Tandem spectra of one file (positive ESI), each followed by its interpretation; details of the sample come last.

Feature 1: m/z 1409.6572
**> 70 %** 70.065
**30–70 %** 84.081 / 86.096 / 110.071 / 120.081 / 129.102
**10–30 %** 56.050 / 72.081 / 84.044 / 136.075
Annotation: By mass alone: 136.075 C8H10NO+, 129.102 C6H13N2O+, 120.081 C8H10N+, 110.071 C5H8N3+, 86.096 C5H12N+, 84.081 C5H10N+, 84.044 C4H6NO+, 72.081 C4H10N+, 70.065 C4H8N+, 56.050 C3H6N+. Retention 327 s.

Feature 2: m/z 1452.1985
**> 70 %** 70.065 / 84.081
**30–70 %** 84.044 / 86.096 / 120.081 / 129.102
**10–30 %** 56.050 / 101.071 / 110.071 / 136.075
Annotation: By mass alone: 136.075 C8H10NO+, 129.102 C6H13N2O+, 120.081 C8H10N+, 110.071 C5H8N3+, 101.071 C4H9N2O+, 86.096 C5H12N+, 84.081 C5H10N+, 84.044 C4H6NO+, 70.065 C4H8N+, 56.050 C3H6N+. Retention 327 s.

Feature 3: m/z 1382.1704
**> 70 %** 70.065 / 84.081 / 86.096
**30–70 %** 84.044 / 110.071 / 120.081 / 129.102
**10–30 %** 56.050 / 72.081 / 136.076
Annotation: By mass alone: 136.076 C8H10NO+, 129.102 C6H13N2O+, 120.081 C8H10N+, 110.071 C5H8N3+, 86.096 C5H12N+, 84.081 C5H10N+, 84.044 C4H6NO+, 72.081 C4H10N+, 70.065 C4H8N+, 56.050 C3H6N+. Retention 328 s.

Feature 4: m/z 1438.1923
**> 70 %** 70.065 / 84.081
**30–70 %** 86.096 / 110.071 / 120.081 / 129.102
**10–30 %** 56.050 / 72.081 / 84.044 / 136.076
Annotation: By mass alone: 136.076 C8H10NO+, 129.102 C6H13N2O+, 120.081 C8H10N+, 110.071 C5H8N3+, 86.096 C5H12N+, 84.081 C5H10N+, 84.044 C4H6NO+, 72.081 C4H10N+, 70.065 C4H8N+, 56.050 C3H6N+. Retention 330 s.

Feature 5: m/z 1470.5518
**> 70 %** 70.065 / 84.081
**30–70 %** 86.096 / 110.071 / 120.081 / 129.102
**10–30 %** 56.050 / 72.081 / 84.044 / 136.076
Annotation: By mass alone: 136.076 C8H10NO+, 129.102 C6H13N2O+, 120.081 C8H10N+, 110.071 C5H8N3+, 86.096 C5H12N+, 84.081 C5H10N+, 84.044 C4H6NO+, 72.081 C4H10N+, 70.065 C4H8N+, 56.050 C3H6N+. Retention 332 s.

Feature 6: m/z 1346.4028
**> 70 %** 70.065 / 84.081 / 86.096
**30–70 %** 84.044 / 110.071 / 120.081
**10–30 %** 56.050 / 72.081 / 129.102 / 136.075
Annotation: By mass alone: 136.075 C8H10NO+, 129.102 C6H13N2O+, 120.081 C8H10N+, 110.071 C5H8N3+, 86.096 C5H12N+, 84.081 C5H10N+, 84.044 C4H6NO+, 72.081 C4H10N+, 70.065 C4H8N+, 56.050 C3H6N+. Retention 337 s.

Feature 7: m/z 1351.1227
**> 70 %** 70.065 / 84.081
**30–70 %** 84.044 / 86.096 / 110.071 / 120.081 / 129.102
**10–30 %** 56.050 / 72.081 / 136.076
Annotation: By mass alone: 136.076 C8H10NO+, 129.102 C6H13N2O+, 120.081 C8H10N+, 110.071 C5H8N3+, 86.096 C5H12N+, 84.081 C5H10N+, 84.044 C4H6NO+, 72.081 C4H10N+, 70.065 C4H8N+, 56.050 C3H6N+. Retention 345 s.

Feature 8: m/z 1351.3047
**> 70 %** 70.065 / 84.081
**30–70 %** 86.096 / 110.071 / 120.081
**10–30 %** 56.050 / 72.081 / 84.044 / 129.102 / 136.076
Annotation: By mass alone: 136.076 C8H10NO+, 129.102 C6H13N2O+, 120.081 C8H10N+, 110.071 C5H8N3+, 86.096 C5H12N+, 84.081 C5H10N+, 84.044 C4H6NO+, 72.081 C4H10N+, 70.065 C4H8N+, 56.050 C3H6N+. Retention 346 s.

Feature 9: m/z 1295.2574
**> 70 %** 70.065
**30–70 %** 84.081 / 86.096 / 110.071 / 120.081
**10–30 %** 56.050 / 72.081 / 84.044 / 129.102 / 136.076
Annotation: By mass alone: 136.076 C8H10NO+, 129.102 C6H13N2O+, 120.081 C8H10N+, 110.071 C5H8N3+, 86.096 C5H12N+, 84.081 C5H10N+, 84.044 C4H6NO+, 72.081 C4H10N+, 70.065 C4H8N+, 56.050 C3H6N+. Retention 346 s.

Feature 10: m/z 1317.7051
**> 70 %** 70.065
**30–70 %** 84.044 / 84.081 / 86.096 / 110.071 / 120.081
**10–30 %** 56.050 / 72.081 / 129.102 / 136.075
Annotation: By mass alone: 136.075 C8H10NO+, 129.102 C6H13N2O+, 120.081 C8H10N+, 110.071 C5H8N3+, 86.096 C5H12N+, 84.081 C5H10N+, 84.044 C4H6NO+, 72.081 C4H10N+, 70.065 C4H8N+, 56.050 C3H6N+. Retention 347 s.

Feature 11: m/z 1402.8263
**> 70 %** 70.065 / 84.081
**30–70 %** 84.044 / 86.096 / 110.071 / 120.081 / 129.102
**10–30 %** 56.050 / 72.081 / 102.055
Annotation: By mass alone: 129.102 C6H13N2O+, 120.081 C8H10N+, 110.071 C5H8N3+, 102.055 C4H8NO2+, 86.096 C5H12N+, 84.081 C5H10N+, 84.044 C4H6NO+, 72.081 C4H10N+, 70.065 C4H8N+, 56.050 C3H6N+. Retention 355 s.

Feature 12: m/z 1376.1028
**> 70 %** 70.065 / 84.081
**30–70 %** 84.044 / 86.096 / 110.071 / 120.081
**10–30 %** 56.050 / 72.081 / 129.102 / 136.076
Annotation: By mass alone: 129.102 C6H13N2O+, 120.081 C8H10N+, 110.071 C5H8N3+, 86.096 C5H12N+, 84.081 C5H10N+, 84.044 C4H6NO+, 72.081 C4H10N+, 70.065 C4H8N+, 56.050 C3H6N+. Retention 367 s.

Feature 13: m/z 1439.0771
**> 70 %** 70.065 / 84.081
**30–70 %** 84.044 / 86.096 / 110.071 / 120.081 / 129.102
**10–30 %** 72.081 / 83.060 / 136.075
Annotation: By mass alone: 136.075 C8H10NO+, 129.102 C6H13N2O+, 120.081 C8H10N+, 110.071 C5H8N3+, 86.096 C5H12N+, 84.081 C5H10N+, 84.044 C4H6NO+, 83.060 C4H7N2+, 72.081 C4H10N+, 70.065 C4H8N+. Retention 371 s.

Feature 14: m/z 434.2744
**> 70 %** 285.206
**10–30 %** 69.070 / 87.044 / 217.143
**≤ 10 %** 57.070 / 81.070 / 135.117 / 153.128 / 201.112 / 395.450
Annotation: Likely formula C21H36O8 ([M+NH4]+, ion C21H40NO8+). Retention 389 s.
Structure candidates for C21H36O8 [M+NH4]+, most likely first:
CC(C)(COC(=O)CCCCCCCCCC(=O)O)COC(=O)CCCC(=O)O (in silico): 0.11
not listed: 0.89
Annotated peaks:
285.206: C16H29O4+
217.143: C11H21O4+
201.112: C10H17O4+
153.128: C10H17O+
135.117: C10H15+
87.044: C4H7O2+
81.070: C6H9+
69.070: C5H9+
57.070: C4H9+

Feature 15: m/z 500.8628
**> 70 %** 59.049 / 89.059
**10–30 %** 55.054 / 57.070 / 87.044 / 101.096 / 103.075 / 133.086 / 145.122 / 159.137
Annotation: By mass alone: 159.137 C9H19O2+, 145.122 C8H17O2+, 133.086 C6H13O3+, 103.075 C5H11O2+, 101.096 C6H13O+, 89.059 C4H9O2+, 87.044 C4H7O2+, 59.049 C3H7O+, 57.070 C4H9+, 55.054 C4H7+. Retention 433 s.

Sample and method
Organism or sample type: Mus musculus
Instrument: Q Exactive
Sample metadata: genotype: Baat knockout; extract: 70% methanol; material: blood serum
Data set: BAAT knockout mouse metabolome
Keywords: Mouse, bile acid, BAAT
